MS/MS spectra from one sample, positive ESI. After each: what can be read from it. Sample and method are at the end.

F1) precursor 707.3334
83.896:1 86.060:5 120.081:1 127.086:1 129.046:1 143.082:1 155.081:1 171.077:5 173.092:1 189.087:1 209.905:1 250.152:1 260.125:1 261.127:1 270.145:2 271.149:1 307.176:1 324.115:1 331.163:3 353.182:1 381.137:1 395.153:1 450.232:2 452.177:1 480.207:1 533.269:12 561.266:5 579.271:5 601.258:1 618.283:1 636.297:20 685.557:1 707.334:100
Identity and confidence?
Ion formula probably C29H48N8NaO11+. Estimated probability 0.82. tR 1.8 min.
Annotated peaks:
- m/z 86.060 C4H8NO+
- m/z 120.081 C8H10N+
- m/z 127.086 C6H11N2O+
- m/z 143.082 C6H11N2O2+
- m/z 155.081 C7H11N2O2+
- m/z 171.077 C7H11N2O3+
- m/z 173.092 C7H13N2O3+
- m/z 324.115 C9H18N5O8+
- m/z 480.207 C19H31N5NaO8+
- m/z 707.334 C29H48N8NaO11+ precursor

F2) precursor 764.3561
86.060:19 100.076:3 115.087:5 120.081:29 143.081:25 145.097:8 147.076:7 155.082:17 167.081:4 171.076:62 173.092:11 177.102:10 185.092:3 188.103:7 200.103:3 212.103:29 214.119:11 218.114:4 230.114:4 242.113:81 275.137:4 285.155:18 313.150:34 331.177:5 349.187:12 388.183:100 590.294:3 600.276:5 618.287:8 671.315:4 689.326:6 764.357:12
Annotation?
Ion formula probably C33H50N9O12+. Estimated probability 0.59. tR 1.8 min.
Annotated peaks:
- m/z 86.060 C4H8NO+
- m/z 115.087 C5H11N2O+
- m/z 120.081 C8H10N+
- m/z 143.081 C6H11N2O2+
- m/z 145.097 C6H13N2O2+
- m/z 147.076 C5H11N2O3+
- m/z 155.082 C7H11N2O2+
- m/z 171.076 C7H11N2O3+
- m/z 173.092 C7H13N2O3+
- m/z 177.102 C10H13N2O+
- m/z 188.103 C7H14N3O3+
- m/z 212.103 C9H14N3O3+
- m/z 214.119 C9H16N3O3+
- m/z 230.114 C9H16N3O4+
- m/z 242.113 C10H16N3O4+
- m/z 275.137 C11H15N8O+
- m/z 671.315 C31H43N8O9+ loss of C2H7NO3
- m/z 689.326 C31H45N8O10+ loss of C2H5NO2
- m/z 764.357 C33H50N9O12+ precursor

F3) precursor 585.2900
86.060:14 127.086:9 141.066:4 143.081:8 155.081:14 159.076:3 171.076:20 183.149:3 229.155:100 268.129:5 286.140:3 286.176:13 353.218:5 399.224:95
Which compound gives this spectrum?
Likely formula C25H40N6O10 ([M+H]+, ion C25H41N6O10+). Class: Carboxylic acids and derivatives. Estimated probability 0.76. tR 1.9 min.
Annotated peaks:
- m/z 86.060 C4H8NO+
- m/z 127.086 C6H11N2O+
- m/z 143.081 C6H11N2O2+
- m/z 155.081 C7H11N2O2+
- m/z 171.076 C7H11N2O3+
- m/z 229.155 C11H21N2O3+
- m/z 268.129 C12H18N3O4+
- m/z 286.176 C13H24N3O4+

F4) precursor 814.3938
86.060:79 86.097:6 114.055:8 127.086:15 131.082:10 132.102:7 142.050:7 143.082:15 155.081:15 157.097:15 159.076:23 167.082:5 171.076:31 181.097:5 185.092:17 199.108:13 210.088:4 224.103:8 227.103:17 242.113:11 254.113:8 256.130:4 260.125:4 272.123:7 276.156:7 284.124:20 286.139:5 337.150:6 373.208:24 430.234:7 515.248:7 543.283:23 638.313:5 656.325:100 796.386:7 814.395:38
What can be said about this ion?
By mass alone: 171.076 C7H11N2O3+, 167.082 C8H11N2O2+, 159.076 C6H11N2O3+, 157.097 C7H13N2O2+, 155.081 C7H11N2O2+, 143.082 C6H11N2O2+, 142.050 C6H8NO3+, 132.102 C6H14NO2+, 131.082 C5H11N2O2+, 127.086 C6H11N2O+, 114.055 C5H8NO2+, 86.097 C5H12N+, 86.060 C4H8NO+. tR 1.9 min.

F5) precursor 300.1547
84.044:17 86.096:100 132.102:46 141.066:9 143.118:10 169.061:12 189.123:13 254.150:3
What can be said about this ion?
Likely formula C13H21N3O5 ([M+H]+, ion C13H22N3O5+). Class: Carboxylic acids and derivatives. Estimated probability 0.88. tR 1.9 min.
Chance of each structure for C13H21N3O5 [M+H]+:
- CC(C)CC(NC(=O)CNC(=O)C1CCC(=O)N1)C(=O)O (in silico), p=0.15
- none of these, p=0.85
Annotated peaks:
- m/z 84.044 C4H6NO+
- m/z 86.096 C5H12N+
- m/z 132.102 C6H14NO2+
- m/z 141.066 C6H9N2O2+
- m/z 143.118 C7H15N2O+
- m/z 169.061 C7H9N2O3+
- m/z 189.123 C8H17N2O3+

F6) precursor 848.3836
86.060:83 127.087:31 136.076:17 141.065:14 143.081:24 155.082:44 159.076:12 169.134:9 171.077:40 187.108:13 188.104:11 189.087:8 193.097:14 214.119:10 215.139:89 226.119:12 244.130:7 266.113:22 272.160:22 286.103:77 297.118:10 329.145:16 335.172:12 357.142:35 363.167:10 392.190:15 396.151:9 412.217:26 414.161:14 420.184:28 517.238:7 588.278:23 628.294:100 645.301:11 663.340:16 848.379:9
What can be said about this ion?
By mass alone: 171.077 C7H11N2O3+, 169.134 C9H17N2O+, 159.076 C6H11N2O3+, 155.082 C7H11N2O2+, 143.081 C6H11N2O2+, 141.065 C6H9N2O2+, 136.076 C8H10NO+, 127.087 C6H11N2O+, 86.060 C4H8NO+. Often a marker: 136.076 (tyrosine immonium); isomers are possible. tR 1.9 min.

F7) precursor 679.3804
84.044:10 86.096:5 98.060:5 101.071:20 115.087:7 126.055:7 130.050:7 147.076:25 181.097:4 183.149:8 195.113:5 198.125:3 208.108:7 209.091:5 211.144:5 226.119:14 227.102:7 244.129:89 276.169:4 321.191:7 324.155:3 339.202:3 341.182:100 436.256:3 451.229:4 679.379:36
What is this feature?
Ion formula probably C31H51N8O9+. Estimated probability 0.68. tR 1.9 min.
Annotated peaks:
- m/z 84.044 C4H6NO+
- m/z 86.096 C5H12N+
- m/z 98.060 C5H8NO+
- m/z 101.071 C4H9N2O+
- m/z 115.087 C5H11N2O+
- m/z 126.055 C6H8NO2+
- m/z 130.050 C5H8NO3+
- m/z 147.076 C5H11N2O3+
- m/z 181.097 C9H13N2O2+
- m/z 183.149 C10H19N2O+
- m/z 195.113 C10H15N2O2+
- m/z 208.108 C10H14N3O2+
- m/z 209.091 C10H13N2O3+
- m/z 211.144 C11H19N2O2+
- m/z 226.119 C10H16N3O3+
- m/z 227.102 C10H15N2O4+
- m/z 244.129 C10H18N3O4+
- m/z 679.379 C31H51N8O9+ precursor

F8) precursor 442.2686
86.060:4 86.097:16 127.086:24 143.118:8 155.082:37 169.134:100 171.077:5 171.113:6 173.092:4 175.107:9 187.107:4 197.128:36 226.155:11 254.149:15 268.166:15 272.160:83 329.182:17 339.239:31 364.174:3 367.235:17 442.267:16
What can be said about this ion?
[M+H]+ of C20H35N5O6; a weak lead is CCC(C)C(N)C(=O)N1CCCC1C(=O)NCC(=O)NC(C(=O)NCC(=O)O)C(C)C or something close to it. Class: Polypeptides. Estimated probability 0.51. tR 1.9 min.
Annotated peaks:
- m/z 86.060 C4H8NO+
- m/z 86.097 C5H12N+
- m/z 127.086 C6H11N2O+
- m/z 143.118 C7H15N2O+
- m/z 155.082 C7H11N2O2+
- m/z 169.134 C9H17N2O+
- m/z 171.077 C7H11N2O3+
- m/z 171.113 C8H15N2O2+
- m/z 175.107 C7H15N2O3+
- m/z 197.128 C10H17N2O2+
- m/z 226.155 C11H20N3O2+
- m/z 254.149 C12H20N3O3+
- m/z 268.166 C13H22N3O3+
- m/z 272.160 C12H22N3O4+
- m/z 329.182 C14H25N4O5+
- m/z 339.239 C17H31N4O3+
- m/z 367.235 C18H31N4O4+ loss of C2H5NO2
- m/z 442.267 C20H36N5O6+ precursor

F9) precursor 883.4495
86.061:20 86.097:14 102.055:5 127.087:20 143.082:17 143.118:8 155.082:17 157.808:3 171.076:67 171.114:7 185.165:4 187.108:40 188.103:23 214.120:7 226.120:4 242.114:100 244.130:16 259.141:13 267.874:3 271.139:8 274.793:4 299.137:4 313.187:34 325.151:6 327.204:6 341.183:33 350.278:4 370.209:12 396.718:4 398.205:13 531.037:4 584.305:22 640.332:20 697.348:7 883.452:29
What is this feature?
Ion formula probably C38H63N10O14+. Estimated probability 0.52. tR 1.9 min.
Annotated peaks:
- m/z 86.061 C4H8NO+
- m/z 86.097 C5H12N+
- m/z 102.055 C4H8NO2+
- m/z 127.087 C6H11N2O+
- m/z 143.082 C6H11N2O2+
- m/z 143.118 C7H15N2O+
- m/z 155.082 C7H11N2O2+
- m/z 171.076 C7H11N2O3+
- m/z 171.114 C8H15N2O2+
- m/z 187.108 C8H15N2O3+
- m/z 188.103 C7H14N3O3+
- m/z 214.120 C9H16N3O3+
- m/z 242.114 C10H16N3O4+
- m/z 299.137 C13H15N8O+
- m/z 313.187 C14H25N4O4+
- m/z 327.204 C16H23N8+
- m/z 697.348 C25H49N10O13+
- m/z 883.452 C38H63N10O14+ precursor

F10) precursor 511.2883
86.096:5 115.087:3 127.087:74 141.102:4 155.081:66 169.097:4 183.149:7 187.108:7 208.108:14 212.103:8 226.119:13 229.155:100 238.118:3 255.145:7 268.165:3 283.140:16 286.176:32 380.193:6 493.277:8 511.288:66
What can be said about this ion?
Likely formula C23H38N6O7 ([M+H]+, ion C23H39N6O7+). Estimated probability 0.77. tR 1.9 min.
Annotated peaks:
- m/z 86.096 C5H12N+
- m/z 127.087 C6H11N2O+
- m/z 141.102 C7H13N2O+
- m/z 155.081 C7H11N2O2+
- m/z 183.149 C10H19N2O+
- m/z 187.108 C8H15N2O3+
- m/z 208.108 C10H14N3O2+
- m/z 212.103 C9H14N3O3+
- m/z 226.119 C10H16N3O3+
- m/z 229.155 C11H21N2O3+
- m/z 255.145 C11H19N4O3+
- m/z 283.140 C12H19N4O4+
- m/z 286.176 C13H24N3O4+
- m/z 380.193 C17H26N5O5+
- m/z 493.277 C23H37N6O6+ loss of H2O
- m/z 511.288 C23H39N6O7+ precursor

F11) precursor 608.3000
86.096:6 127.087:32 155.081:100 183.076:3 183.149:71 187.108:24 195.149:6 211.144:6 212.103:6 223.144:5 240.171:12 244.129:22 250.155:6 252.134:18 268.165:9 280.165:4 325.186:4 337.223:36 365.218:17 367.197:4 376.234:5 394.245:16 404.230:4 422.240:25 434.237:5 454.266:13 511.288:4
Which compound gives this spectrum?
Likely formula C25H43N7O9 ([M+Na]+, ion C25H43N7NaO9+). This ion alone may not settle the call. Estimated probability 0.89. tR 2.0 min.
Annotated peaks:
- m/z 86.096 C5H12N+
- m/z 127.087 C6H11N2O+
- m/z 155.081 C7H11N2O2+
- m/z 183.149 C10H19N2O+
- m/z 187.108 C8H15N2O3+
- m/z 195.149 C11H19N2O+
- m/z 211.144 C11H19N2O2+
- m/z 212.103 C9H14N3O3+
- m/z 223.144 C12H19N2O2+
- m/z 240.171 C12H22N3O2+
- m/z 250.155 C13H20N3O2+
- m/z 252.134 C12H18N3O3+
- m/z 268.165 C13H22N3O3+
- m/z 454.266 C21H36N5O6+
- m/z 511.288 C23H39N6O7+ loss of C2H4NNaO2

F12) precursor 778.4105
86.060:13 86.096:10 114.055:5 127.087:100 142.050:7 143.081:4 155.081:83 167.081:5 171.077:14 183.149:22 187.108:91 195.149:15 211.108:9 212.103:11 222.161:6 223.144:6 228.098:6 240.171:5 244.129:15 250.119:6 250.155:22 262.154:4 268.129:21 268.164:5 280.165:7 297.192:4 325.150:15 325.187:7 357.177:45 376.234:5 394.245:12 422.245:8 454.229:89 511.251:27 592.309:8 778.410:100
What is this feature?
Likely formula C35H55N9O11 ([M+H]+, ion C35H56N9O11+). Class: Polypeptides. Estimated probability 0.86. tR 2.0 min.
Chance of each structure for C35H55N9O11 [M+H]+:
- CC(C)CC(NC(=O)C1CCCN1C(=O)CN)C(=O)NCC(=O)N1CCCC1C(=O)N1CC(O)CC1C(=O)NCC(=O)N1CCCC1C(=O)NC(C)C(=O)O (in silico), p=0.11
- none of these, p=0.89
Annotated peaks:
- m/z 86.060 C4H8NO+
- m/z 86.096 C5H12N+
- m/z 114.055 C5H8NO2+
- m/z 127.087 C6H11N2O+
- m/z 142.050 C6H8NO3+
- m/z 155.081 C7H11N2O2+
- m/z 167.081 C8H11N2O2+
- m/z 171.077 C7H11N2O3+
- m/z 183.149 C10H19N2O+
- m/z 187.108 C8H15N2O3+
- m/z 195.149 C11H19N2O+
- m/z 211.108 C10H15N2O3+
- m/z 212.103 C9H14N3O3+
- m/z 222.161 C12H20N3O+
- m/z 223.144 C12H19N2O2+
- m/z 240.171 C12H22N3O2+
- m/z 244.129 C10H18N3O4+
- m/z 250.119 C12H16N3O3+
- m/z 250.155 C13H20N3O2+
- m/z 268.129 C12H18N3O4+
- m/z 422.245 C25H32N3O3+
- m/z 511.251 C22H35N6O8+
- m/z 592.309 C27H42N7O8+
- m/z 778.410 C35H56N9O11+ precursor

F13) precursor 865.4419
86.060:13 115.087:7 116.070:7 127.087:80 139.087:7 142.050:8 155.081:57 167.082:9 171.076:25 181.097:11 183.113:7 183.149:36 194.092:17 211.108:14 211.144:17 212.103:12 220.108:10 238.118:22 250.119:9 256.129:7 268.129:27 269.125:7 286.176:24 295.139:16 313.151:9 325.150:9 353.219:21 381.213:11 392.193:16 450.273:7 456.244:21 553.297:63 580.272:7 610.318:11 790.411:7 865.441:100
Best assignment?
Ion formula probably C38H61N10O13+. Estimated probability 0.56. tR 2.0 min.
Annotated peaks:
- m/z 86.060 C4H8NO+
- m/z 115.087 C5H11N2O+
- m/z 116.070 C5H10NO2+
- m/z 127.087 C6H11N2O+
- m/z 139.087 C7H11N2O+
- m/z 142.050 C6H8NO3+
- m/z 155.081 C7H11N2O2+
- m/z 167.082 C8H11N2O2+
- m/z 171.076 C7H11N2O3+
- m/z 181.097 C9H13N2O2+
- m/z 183.113 C9H15N2O2+
- m/z 183.149 C10H19N2O+
- m/z 194.092 C9H12N3O2+
- m/z 211.108 C10H15N2O3+
- m/z 211.144 C11H19N2O2+
- m/z 212.103 C9H14N3O3+
- m/z 220.108 C11H14N3O2+
- m/z 238.118 C11H16N3O3+
- m/z 250.119 C12H16N3O3+
- m/z 256.129 C11H18N3O4+
- m/z 268.129 C12H18N3O4+
- m/z 269.125 C11H17N4O4+
- m/z 286.176 C13H24N3O4+
- m/z 790.411 C36H56N9O11+ loss of C2H5NO2
- m/z 865.441 C38H61N10O13+ precursor

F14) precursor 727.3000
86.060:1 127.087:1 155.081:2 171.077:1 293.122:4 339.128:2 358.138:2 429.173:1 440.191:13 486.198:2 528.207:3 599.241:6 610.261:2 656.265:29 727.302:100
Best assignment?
Likely formula C31H44N8O11 ([M+Na]+, ion C31H44N8NaO11+). Estimated probability 0.71. tR 2.0 min.
Annotated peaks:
- m/z 155.081 C7H11N2O2+
- m/z 656.265 C28H39N7NaO10+ loss of C3H5NO
- m/z 727.302 C31H44N8NaO11+ precursor

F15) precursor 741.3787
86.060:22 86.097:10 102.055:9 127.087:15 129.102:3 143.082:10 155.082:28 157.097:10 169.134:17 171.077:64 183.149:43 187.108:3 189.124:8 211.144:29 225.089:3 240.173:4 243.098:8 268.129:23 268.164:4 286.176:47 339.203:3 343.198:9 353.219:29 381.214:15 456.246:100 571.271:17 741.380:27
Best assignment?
Ion formula probably C32H53N8O12+. This ion alone may not settle the call. Estimated probability 0.54. tR 2.0 min.
Annotated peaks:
- m/z 86.060 C4H8NO+
- m/z 86.097 C5H12N+
- m/z 102.055 C4H8NO2+
- m/z 127.087 C6H11N2O+
- m/z 143.082 C6H11N2O2+
- m/z 155.082 C7H11N2O2+
- m/z 157.097 C7H13N2O2+
- m/z 169.134 C9H17N2O+
- m/z 171.077 C7H11N2O3+
- m/z 183.149 C10H19N2O+
- m/z 189.124 C8H17N2O3+
- m/z 211.144 C11H19N2O2+
- m/z 243.098 C10H15N2O5+
- m/z 268.129 C12H18N3O4+
- m/z 286.176 C13H24N3O4+
- m/z 571.271 C24H39N6O10+
- m/z 741.380 C32H53N8O12+ precursor

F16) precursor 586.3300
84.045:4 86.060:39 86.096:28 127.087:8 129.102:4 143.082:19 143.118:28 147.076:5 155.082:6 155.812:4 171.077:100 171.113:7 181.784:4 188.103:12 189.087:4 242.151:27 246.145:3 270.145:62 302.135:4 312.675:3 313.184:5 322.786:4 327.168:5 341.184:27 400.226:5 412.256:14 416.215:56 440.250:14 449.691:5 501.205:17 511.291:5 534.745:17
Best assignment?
By mass alone: 171.113 C8H15N2O2+, 171.077 C7H11N2O3+, 155.082 C7H11N2O2+, 143.118 C7H15N2O+, 143.082 C6H11N2O2+, 127.087 C6H11N2O+, 86.096 C5H12N+, 86.060 C4H8NO+. Often a marker: 86.096 (leucine or isoleucine immonium); isomers are possible. tR 2.0 min.

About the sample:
Source: Pseudomonas sp. 1606 and Bacillus
Mass spectrometer: Q Exactive
Preparation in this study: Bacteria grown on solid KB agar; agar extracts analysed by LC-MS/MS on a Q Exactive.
Sample metadata: time: 24 h; strain: FZB42
Dataset: Pseud Bac interaction
